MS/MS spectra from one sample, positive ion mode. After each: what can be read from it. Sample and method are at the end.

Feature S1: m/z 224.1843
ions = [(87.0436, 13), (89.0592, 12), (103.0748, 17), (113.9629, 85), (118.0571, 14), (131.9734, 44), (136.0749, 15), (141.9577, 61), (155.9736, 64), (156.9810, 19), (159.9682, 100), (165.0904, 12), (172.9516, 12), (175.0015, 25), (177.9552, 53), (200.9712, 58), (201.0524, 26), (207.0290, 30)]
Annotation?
Tentative composition C10H26NO4+. This spectrum alone may not be enough to confirm it. Some main peaks are unassigned, so the spectrum may be mixed. Eluted at 2.6 min.

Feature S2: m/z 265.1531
ions = [(86.0958, 3), (100.0749, 3), (120.0799, 64, "C8H10N+"), (166.0851, 100, "C9H12NO2+"), (172.9513, 4), (195.9668, 2), (219.1478, 4), (265.1534, 33, "precursor")]
What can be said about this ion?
Tentatively 2-(5-aminopentanoylamino)-3-phenylpropanoic acid, NCCCCC(=O)NC(Cc1ccccc1)C(=O)O or a related isomer (C14H20N2O3, [M+H]+). Likely class: Carboxylic acids and derivatives. Eluted at 2.6 min.
Ranked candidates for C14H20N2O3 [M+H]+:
0.24 2-(5-aminopentanoylamino)-3-phenylpropanoic acid, NCCCCC(=O)NC(Cc1ccccc1)C(=O)O
0.11 2-(4-aminopentanoylamino)-3-phenylpropanoic acid, CC(N)CCC(=O)NC(Cc1ccccc1)C(=O)O
0.04 2-[(4-amino-2-methylbutanoyl)amino]-3-phenylpropanoic acid, CC(CCN)C(=O)NC(Cc1ccccc1)C(=O)O
0.61 not listed

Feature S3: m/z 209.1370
ions = [(84.9592, 17), (89.0592, 62, "C4H9O2+"), (100.1114, 3), (102.9697, 4), (103.0747, 100, "C5H11O2+ (*CCOCCOC)"), (107.0694, 2), (107.0847, 3), (109.0641, 3), (120.9801, 3), (121.0852, 3), (133.0851, 21, "C6H13O3+"), (143.9960, 6), (145.0003, 3), (147.1004, 6, "C7H15O3+ (*CCOCCOCCOC)"), (165.1115, 3), (168.0107, 4), (209.1390, 9, "precursor")]
What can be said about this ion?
Likely COCCOCCOCCOCCO (C9H20O5, [M+H]+). Likely class: Organooxygen compounds. Eluted at 2.6 min.
Ranked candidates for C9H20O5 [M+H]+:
0.81 COCCOCCOCCOCCO
0.19 not listed

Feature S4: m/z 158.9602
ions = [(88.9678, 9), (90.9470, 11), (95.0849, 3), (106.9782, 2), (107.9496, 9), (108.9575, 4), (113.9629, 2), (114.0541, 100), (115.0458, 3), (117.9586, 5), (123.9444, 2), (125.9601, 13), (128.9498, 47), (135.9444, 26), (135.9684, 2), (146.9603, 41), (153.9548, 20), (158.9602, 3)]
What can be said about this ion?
Likely inorganic or metal-containing ion. Eluted at 2.6 min.

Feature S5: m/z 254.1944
ions = [(84.9593, 5), (86.0962, 6), (87.0436, 20, "C4H7O2+"), (89.0591, 45, "C4H9O2+"), (91.8660, 5), (103.0746, 43, "C5H11O2+"), (109.0646, 5, "C7H9O+"), (120.0803, 7), (133.0854, 16, "C6H13O3+"), (136.1111, 5), (147.1011, 5), (151.0957, 100, "C6H15O4+"), (154.1218, 8, "C9H16NO+"), (166.0847, 5), (175.0947, 5), (195.0202, 11), (209.1369, 90, "C9H21O5+"), (236.1630, 11)]
Annotation?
Tentative composition C11H28NO5+. Likely class: Organooxygen compounds. Eluted at 2.6 min.

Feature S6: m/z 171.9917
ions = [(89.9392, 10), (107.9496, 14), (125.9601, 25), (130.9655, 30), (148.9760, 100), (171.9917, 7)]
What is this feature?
Likely inorganic or metal-containing ion. Eluted at 2.6 min.

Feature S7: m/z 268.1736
ions = [(75.0438, 8, "C3H7O2+"), (101.0591, 9, "C5H9O2+"), (113.0590, 6, "C6H9O2+"), (117.0539, 100, "C5H9O3+"), (131.0695, 5, "C6H11O3+"), (159.0642, 18), (173.0798, 8, "C8H13O4+"), (191.0901, 19, "C8H15O5+"), (223.1159, 2), (233.1006, 48)]
What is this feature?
Ion C11H26NO6+, likely [M+NH4]+ of C11H22O6; structure open. Eluted at 2.7 min.

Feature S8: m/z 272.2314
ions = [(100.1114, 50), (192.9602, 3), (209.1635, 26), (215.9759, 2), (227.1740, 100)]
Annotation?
Neutral losses: C2H7N to 227.1740. Tentative formulas, best first: C14H30N3O2+, score 0.76. Top candidate: [M+H]+ of C14H29N3O2. Assuming C14H30N3O2+: fragments: 227.1740 C12H23N2O2+, 209.1635 C12H21N2O+, 100.1114 C6H14N+. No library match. Eluted at 2.7 min.

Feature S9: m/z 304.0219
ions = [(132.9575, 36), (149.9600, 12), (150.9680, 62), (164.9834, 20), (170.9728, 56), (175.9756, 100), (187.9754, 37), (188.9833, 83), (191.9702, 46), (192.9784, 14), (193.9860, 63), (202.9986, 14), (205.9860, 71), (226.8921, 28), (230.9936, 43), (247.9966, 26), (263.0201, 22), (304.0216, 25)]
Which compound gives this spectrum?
Likely inorganic or metal-containing ion. Eluted at 2.7 min.

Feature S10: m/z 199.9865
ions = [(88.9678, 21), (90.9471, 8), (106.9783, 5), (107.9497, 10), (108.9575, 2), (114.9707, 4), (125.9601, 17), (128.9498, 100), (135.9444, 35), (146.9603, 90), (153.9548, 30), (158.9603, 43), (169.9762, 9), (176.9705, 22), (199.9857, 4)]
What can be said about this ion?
Likely inorganic or metal-containing ion. Eluted at 2.7 min.

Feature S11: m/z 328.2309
ions = [(89.0592, 74, "C4H9O2+"), (107.0697, 2), (133.0851, 60, "C6H13O3+"), (177.1110, 23, "C8H17O4+"), (195.1215, 5, "C8H19O5+"), (229.1534, 3), (239.1473, 4), (283.1734, 100, "C12H27O7+"), (328.2309, 8, "precursor")]
Identity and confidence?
Tentatively CCOCCOCCOCCOCCOCCOCCO (C14H30O7, [M+NH4]+). Eluted at 2.7 min.
Ranked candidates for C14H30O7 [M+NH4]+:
0.63 CCOCCOCCOCCOCCOCCOCCO
0.37 not listed

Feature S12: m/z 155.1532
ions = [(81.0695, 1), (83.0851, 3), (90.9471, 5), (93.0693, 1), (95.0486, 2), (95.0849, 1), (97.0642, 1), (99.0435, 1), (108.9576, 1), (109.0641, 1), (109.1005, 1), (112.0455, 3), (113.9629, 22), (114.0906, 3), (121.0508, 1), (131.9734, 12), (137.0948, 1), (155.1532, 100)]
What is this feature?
Small ions: 109.1005 C8H13+, 95.0849 C7H11+, 83.0851 C6H11+, 81.0695 C6H9+. No formula scored well. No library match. Eluted at 2.8 min.

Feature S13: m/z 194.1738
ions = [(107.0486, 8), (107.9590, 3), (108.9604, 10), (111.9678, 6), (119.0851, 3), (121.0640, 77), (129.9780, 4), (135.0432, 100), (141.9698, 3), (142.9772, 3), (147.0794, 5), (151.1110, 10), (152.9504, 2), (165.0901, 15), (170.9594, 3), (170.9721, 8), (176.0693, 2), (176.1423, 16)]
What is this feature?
No formula scored well. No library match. Eluted at 2.9 min.

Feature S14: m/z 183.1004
ions = [(93.0693, 30, "C7H9+"), (95.0849, 33, "C7H11+"), (97.0642, 31, "C6H9O+"), (99.0434, 71, "C5H7O2+"), (109.1004, 18, "C8H13+"), (113.9629, 100), (119.0848, 19, "C9H11+"), (123.0796, 54, "C8H11O+"), (125.0589, 92, "C7H9O2+"), (127.0745, 15, "C7H11O2+"), (131.9734, 61), (137.0952, 58, "C9H13O+"), (141.9577, 18), (147.0795, 21, "C10H11O+"), (155.1056, 29, "C9H15O2+"), (159.9682, 30), (165.0900, 81, "C10H13O2+"), (183.1004, 54, "precursor")]
Best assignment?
Ion C10H15O3+, likely [M+H]+ of C10H14O3; structure open. Eluted at 2.9 min.

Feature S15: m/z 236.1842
ions = [(81.0694, 25, "C6H9+"), (84.9594, 23), (86.0960, 100), (87.0991, 27), (88.0752, 79), (100.1114, 47), (114.0905, 28), (115.0747, 77, "C6H11O2+"), (117.0903, 27, "C6H13O2+"), (132.9028, 51), (138.1270, 75), (177.0895, 25), (178.1581, 22), (191.1267, 42, "C9H19O4+"), (194.9396, 24), (212.9129, 44), (213.1749, 36), (218.1530, 76)]
What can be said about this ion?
Tentative composition C11H26NO4+. Eluted at 2.9 min.

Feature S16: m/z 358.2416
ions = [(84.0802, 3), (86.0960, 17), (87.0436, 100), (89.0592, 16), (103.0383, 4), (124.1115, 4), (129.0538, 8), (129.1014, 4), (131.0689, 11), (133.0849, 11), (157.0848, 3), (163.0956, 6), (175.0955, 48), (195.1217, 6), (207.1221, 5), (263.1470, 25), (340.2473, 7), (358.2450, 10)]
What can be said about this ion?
Small ions: 133.0849 C6H13O3+, 129.0538 C6H9O3+, 89.0592 C4H9O2+, 87.0436 C4H7O2+, 86.0960 C5H12N+. Often a marker: 89.0592 (polyethylene glycol unit), 86.0960 (leucine or isoleucine immonium); isomers are possible. No formula scored well. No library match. Eluted at 2.9 min.

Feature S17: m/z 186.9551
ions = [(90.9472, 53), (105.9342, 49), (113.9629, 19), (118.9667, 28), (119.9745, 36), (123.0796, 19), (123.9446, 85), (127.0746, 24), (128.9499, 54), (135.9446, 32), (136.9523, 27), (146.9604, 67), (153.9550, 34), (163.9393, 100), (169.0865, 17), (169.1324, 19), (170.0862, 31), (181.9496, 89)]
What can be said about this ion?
Likely inorganic or metal-containing ion. Eluted at 2.9 min.

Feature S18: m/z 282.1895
ions = [(86.0960, 14), (87.0436, 100, "C4H7O2+"), (89.0592, 5, "C4H9O2+"), (97.0278, 7, "C5H5O2+"), (101.9497, 5), (117.0540, 17, "C5H9O3+"), (120.0801, 9), (136.0750, 6), (138.0907, 16), (139.0133, 5), (145.0487, 11, "C6H9O4+"), (159.0642, 11), (191.1277, 5), (205.0692, 20), (237.1321, 20, "C10H21O6+"), (241.0370, 10), (259.0460, 18), (264.1586, 14)]
Annotation?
Ion C12H28NO6+, likely [M+NH4]+ of C12H24O6; structure open. Eluted at 3.1 min.

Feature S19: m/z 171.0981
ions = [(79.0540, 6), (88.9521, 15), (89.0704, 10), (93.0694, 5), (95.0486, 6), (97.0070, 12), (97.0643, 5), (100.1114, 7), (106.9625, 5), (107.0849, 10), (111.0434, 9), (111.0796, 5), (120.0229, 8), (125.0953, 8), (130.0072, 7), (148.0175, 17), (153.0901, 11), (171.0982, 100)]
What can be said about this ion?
Small ions: 111.0434 C6H7O2+, 97.0643 C6H9O+, 95.0486 C6H7O+. No formula scored well. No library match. Eluted at 3.1 min.

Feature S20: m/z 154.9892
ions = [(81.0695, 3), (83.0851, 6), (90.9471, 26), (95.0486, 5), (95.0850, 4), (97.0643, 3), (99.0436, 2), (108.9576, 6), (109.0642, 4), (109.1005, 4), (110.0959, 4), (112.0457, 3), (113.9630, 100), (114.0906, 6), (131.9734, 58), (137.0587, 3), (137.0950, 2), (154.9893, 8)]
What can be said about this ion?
Reads as iron adduct ion (FeC4H7N2O+). Eluted at 3.1 min.

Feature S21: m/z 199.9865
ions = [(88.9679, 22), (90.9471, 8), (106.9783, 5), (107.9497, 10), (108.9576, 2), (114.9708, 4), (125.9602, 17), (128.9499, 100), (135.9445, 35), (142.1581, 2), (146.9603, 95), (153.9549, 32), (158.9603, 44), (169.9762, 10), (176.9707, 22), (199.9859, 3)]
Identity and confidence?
Likely inorganic or metal-containing ion. Eluted at 3.1 min.

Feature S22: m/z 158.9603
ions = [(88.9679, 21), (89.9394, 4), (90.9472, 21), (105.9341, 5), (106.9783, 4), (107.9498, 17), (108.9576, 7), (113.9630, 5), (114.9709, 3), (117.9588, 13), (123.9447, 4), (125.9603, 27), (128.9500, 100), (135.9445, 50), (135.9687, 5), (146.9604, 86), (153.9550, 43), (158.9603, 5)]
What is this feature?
Likely inorganic or metal-containing ion. Eluted at 3.1 min.

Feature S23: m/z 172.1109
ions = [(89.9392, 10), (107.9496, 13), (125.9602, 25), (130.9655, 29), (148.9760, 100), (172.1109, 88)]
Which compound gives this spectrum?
Likely inorganic or metal-containing ion. Eluted at 3.2 min.

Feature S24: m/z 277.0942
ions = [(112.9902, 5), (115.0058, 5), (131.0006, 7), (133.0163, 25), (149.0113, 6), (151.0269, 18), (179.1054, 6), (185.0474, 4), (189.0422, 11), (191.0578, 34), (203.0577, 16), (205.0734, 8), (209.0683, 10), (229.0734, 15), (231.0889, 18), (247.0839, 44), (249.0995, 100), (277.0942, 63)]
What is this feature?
Reads as calcium adduct ion (CaC10H21O6+). Eluted at 3.2 min.

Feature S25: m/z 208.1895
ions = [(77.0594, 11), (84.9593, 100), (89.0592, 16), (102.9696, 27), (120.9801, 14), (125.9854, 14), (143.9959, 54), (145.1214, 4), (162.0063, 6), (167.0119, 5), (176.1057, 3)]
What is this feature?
Tentative composition C10H26NO3+. This spectrum alone may not be enough to confirm it. Some main peaks are unassigned, so the spectrum may be mixed. Eluted at 3.3 min.

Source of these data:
Source given for the study: environmental samples
Acquired on: Q Exactive
Study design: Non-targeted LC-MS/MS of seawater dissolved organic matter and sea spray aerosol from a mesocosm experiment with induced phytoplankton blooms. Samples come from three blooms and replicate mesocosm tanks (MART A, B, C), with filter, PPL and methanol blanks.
Bloom: 2
Material: sea spray aerosol
Setting: BEAST 2018 mesocosm experiment
Time: time point A
Data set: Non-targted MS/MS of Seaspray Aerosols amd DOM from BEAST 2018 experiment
